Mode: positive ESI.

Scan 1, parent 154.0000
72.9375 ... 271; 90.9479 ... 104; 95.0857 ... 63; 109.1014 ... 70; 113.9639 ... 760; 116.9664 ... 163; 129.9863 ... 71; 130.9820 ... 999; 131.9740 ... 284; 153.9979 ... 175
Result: Likely inorganic or metal-containing ion. RT 26 s.

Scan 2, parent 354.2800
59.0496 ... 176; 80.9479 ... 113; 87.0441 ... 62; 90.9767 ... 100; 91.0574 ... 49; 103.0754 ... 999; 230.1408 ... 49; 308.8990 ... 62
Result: Ion formula probably C24H36NO+. This ion alone may not settle the call. Some main peaks are unassigned, so the spectrum may be mixed. RT 298 s.

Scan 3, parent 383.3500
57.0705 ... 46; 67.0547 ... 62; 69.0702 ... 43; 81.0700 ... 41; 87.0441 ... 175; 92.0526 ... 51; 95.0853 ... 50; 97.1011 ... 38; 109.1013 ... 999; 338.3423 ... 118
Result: C24H47O3+; most likely C24H46O3 as [M+H]+. No structure assigned. RT 351 s.

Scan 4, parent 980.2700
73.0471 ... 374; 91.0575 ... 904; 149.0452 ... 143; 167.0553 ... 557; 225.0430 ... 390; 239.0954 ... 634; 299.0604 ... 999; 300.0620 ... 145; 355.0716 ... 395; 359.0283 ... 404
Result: Likely siloxane background ion. RT 430 s.

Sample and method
Instrument: Q Exactive
Study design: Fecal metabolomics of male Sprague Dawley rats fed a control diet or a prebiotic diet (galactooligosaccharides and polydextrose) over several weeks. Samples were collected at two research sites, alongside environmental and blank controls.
Material: water
Run type: medium control
Study: ONR RatStudy
